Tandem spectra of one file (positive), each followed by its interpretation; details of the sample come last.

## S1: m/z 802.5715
# top
184.0731
# high
120.9660
# mid
661.5525 / 491.2530 [C25H41NaO6P+] / 307.2990 [C21H39O+] / 164.0082 [C2H8NNaO4P+] / 124.9996
# low
176.9921 [C3H7NaO5P+] / 145.9976 [C2H6NNaO3P+] / 95.0852 [C7H11+]
What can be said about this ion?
Ion formula probably C45H82NNaO7P+. RT = 60.5 min

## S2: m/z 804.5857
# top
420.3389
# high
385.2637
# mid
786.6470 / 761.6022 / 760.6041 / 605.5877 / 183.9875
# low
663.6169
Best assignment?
Ion formula C47H83NO7P+; adduct and structure open. Class: Glycerophospholipids. A better scan would help confirm this. RT = 60.6 min

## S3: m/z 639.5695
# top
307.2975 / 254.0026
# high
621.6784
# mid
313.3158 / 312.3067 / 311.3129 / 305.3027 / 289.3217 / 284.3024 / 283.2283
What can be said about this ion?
Ion formula probably C43H75O3+. A better scan would help confirm this. Some main peaks are unassigned, so the spectrum may be mixed. RT = 60.6 min

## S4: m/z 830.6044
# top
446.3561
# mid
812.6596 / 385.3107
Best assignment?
Ion formula C49H85NO7P+; adduct and structure open. A better scan would help confirm this. RT = 60.7 min

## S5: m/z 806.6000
# top
421.3426 [C23H50O4P+] / 418.3216
# high
788.6494 / 422.3294 / 420.3433 / 392.3130 / 389.3228
# mid
665.6544 / 415.3501 / 386.3069
What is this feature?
Ion formula probably C47H85NO7P+. A better scan would help confirm this. RT = 60.7 min

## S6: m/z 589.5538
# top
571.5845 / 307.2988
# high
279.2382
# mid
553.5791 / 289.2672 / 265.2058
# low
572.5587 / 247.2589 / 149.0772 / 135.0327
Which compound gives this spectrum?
Ion formula C39H73O3+; adduct and structure open. A better scan would help confirm this. RT = 60.8 min

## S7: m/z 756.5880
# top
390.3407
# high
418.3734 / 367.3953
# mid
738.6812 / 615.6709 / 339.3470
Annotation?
Ion formula C43H83NO7P+; adduct and structure open. Class: Glycerophospholipids. A better scan would help confirm this. RT = 60.8 min

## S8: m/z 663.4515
# top
551.3281 [C34H48O4P+] / 495.2652 [C30H40O4P+]
# mid
607.3903 [C38H56O4P+ loss of C4H8] / 439.2027 [C26H32O4P+]
Best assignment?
[M+H]+ of C42H63O4P; probably Tris(2,4-di-tert-butylphenyl)phosphate, CC(C)(C)c1ccc(OP(=O)(Oc2ccc(C(C)(C)C)cc2C(C)(C)C)Oc2ccc(C(C)(C)C)cc2C(C)(C)C)c(C(C)(C)C)c1 or a near isomer. Class: Organic phosphoric acids and derivatives. RT = 60.8 min.
Possible structures for C42H63O4P [M+H]+ (probability): 40% Tris(2,4-di-tert-butylphenyl)phosphate, CC(C)(C)c1ccc(OP(=O)(Oc2ccc(C(C)(C)C)cc2C(C)(C)C)Oc2ccc(C(C)(C)C)cc2C(C)(C)C)c(C(C)(C)C)c1; 4% tris(3,5-ditert-butylphenyl) phosphate, CC(C)(C)c1cc(OP(=O)(Oc2cc(C(C)(C)C)cc(C(C)(C)C)c2)Oc2cc(C(C)(C)C)cc(C(C)(C)C)c2)cc(C(C)(C)C)c1; 56% none of these

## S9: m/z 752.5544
# top
709.5139 [C39H75NaO7P+ loss of C2H5N] / 164.0081 [C2H8NNaO4P+]
# high
611.5374 [C39H72NaO3+] / 589.5544 [C39H73O3+] / 441.2373 [C21H39NaO6P+] / 307.2991 [C21H39O+] / 120.9659
# mid
752.5554 [C41H80NNaO7P+ (precursor)] / 145.9977 [C2H6NNaO3P+] / 121.1009 [C9H13+]
Which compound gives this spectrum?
Probably PE O-36:2, C41H80NO7P, as [M+Na]+. Another ion of the same compound would help confirm this. RT = 60.9 min

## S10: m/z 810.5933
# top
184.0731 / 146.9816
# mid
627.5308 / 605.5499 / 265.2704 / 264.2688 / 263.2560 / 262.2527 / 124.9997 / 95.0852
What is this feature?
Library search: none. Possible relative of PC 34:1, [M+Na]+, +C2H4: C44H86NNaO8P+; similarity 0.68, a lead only. No formula scored well. Small ions: 95.0852 C7H11+. RT = 61.0 min

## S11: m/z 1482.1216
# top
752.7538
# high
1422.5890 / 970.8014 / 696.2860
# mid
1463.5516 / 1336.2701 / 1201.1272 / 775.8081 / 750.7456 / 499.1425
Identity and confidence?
Ion formula probably C82H160N2NaO14P2+. Another ion of the same compound would help confirm this. RT = 61.0 min

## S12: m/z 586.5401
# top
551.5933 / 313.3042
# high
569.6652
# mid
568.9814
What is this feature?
Ion formula probably C35H72NO5+. A better scan would help confirm this. Some main peaks are unassigned, so the spectrum may be mixed. RT = 61.1 min

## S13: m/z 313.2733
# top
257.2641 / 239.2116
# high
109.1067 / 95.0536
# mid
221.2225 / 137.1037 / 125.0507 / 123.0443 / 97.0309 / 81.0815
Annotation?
Ion formula probably C19H37O3+. A better scan would help confirm this. RT = 61.1 min

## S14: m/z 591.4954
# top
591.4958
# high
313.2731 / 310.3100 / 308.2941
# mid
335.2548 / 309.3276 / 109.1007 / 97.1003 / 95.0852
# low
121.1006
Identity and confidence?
Ion formula probably C35H68NaO5+. RT = 61.1 min

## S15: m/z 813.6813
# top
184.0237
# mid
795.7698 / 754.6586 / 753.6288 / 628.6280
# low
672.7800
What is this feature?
Ion formula probably C47H94N2O6P+. A better scan would help confirm this. RT = 61.2 min

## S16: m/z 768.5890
# top
709.5133 [C41H74O7P+ loss of C3H9N] / 377.3044 [C24H41O3+] / 184.0731 [C5H15NO4P+]
# high
563.5393 [C37H71O3+] / 146.9816
# mid
627.5312 [C41H71O4+] / 585.5223 [C39H69O3+] / 392.2917 [C20H43NO4P+] / 391.3201 [C25H43O3+] / 363.2891 [C23H39O3+]
Which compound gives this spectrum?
Ion formula probably C44H83NO7P+. A better scan would help confirm this. RT = 61.2 min

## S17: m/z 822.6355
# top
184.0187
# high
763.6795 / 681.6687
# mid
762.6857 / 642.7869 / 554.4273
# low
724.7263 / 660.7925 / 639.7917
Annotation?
Ion formula probably C48H89NO7P+. A better scan would help confirm this. Some main peaks are unassigned, so the spectrum may be mixed. RT = 61.2 min

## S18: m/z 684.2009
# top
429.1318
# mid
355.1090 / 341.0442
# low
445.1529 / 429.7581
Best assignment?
Reads as siloxane background ion. A better scan would help confirm this. RT = 61.3 min

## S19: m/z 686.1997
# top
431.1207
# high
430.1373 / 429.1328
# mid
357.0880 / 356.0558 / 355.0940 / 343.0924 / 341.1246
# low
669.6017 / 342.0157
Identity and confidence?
Reads as siloxane background ion. A better scan would help confirm this. RT = 61.3 min

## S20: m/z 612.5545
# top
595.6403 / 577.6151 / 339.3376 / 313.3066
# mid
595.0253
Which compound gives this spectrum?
Ion formula probably C37H74NO5+. A better scan would help confirm this. Some main peaks are unassigned, so the spectrum may be mixed. RT = 61.3 min

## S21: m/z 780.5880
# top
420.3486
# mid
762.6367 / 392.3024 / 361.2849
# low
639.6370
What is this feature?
Ion formula C45H83NO7P+; adduct and structure open. A better scan would help confirm this. RT = 61.5 min

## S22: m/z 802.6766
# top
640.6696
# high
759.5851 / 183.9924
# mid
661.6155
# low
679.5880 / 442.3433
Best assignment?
Ion formula probably C46H92NO9+. A better scan would help confirm this. RT = 61.5 min

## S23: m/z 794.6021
# top
146.9816 [C2H5NaO4P+]
# high
307.2990 [C21H39O+] / 184.0731
# mid
735.5286 [C41H77NaO7P+ loss of C3H9N] / 135.1167 [C10H15+] / 121.1010 [C9H13+] / 109.1009 [C8H13+] / 97.1009 [C7H13+] / 95.0851 [C7H11+]
# low
264.2682 [C18H34N+]
Identity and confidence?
A weak lead: PC O-36:2, C44H86NO7P, [M+Na]+. RT = 61.5 min

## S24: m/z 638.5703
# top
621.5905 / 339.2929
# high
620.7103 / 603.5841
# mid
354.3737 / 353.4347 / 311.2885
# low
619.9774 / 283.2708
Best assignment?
Ion formula probably C39H76NO5+. Some main peaks are unassigned, so the spectrum may be mixed. RT = 61.5 min

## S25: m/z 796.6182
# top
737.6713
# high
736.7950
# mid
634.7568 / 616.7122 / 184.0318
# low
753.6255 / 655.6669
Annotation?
Ion formula probably C44H88NNaO7P+. A better scan would help confirm this. Some main peaks are unassigned, so the spectrum may be mixed. RT = 61.6 min

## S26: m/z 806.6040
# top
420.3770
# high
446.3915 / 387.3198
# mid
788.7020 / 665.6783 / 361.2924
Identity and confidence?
Ion formula C47H85NO7P+; adduct and structure open. A better scan would help confirm this. RT = 61.7 min

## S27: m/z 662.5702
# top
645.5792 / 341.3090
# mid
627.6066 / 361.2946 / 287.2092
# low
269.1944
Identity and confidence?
Ion formula probably C41H76NO5+. A better scan would help confirm this. RT = 61.7 min

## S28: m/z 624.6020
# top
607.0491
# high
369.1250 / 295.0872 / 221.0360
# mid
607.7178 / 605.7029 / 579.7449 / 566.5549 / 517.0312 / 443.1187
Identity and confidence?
Reads as siloxane background ion. A better scan would help confirm this. RT = 61.8 min

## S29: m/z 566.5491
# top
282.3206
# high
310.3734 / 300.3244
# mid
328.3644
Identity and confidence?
Ion formula probably C36H72NO3+. A better scan would help confirm this. Some main peaks are unassigned, so the spectrum may be mixed. RT = 61.8 min

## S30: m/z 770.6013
# top
711.5284 [C39H77NaO7P+ loss of C3H9N]
# high
770.6020 [C42H86NNaO7P+ (precursor)] / 565.5548 [C37H73O3+] / 184.0731
# mid
587.5370 / 146.9816 [C2H5NaO4P+]
# low
710.5178
Best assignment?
Ion formula probably C42H86NNaO7P+. Class: Glycerophospholipids. RT = 61.9 min

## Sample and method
Source: Homo sapiens
Acquired on: LTQ Orbitrap Velos
Preparation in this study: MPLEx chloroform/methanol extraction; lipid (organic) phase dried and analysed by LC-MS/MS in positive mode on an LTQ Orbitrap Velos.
Treatment: MERS-CoV delta35 mutant infection
Material: Calu-3 2B4 cells
Time: 3 hours
Method: lipidomics, positive mode
Project: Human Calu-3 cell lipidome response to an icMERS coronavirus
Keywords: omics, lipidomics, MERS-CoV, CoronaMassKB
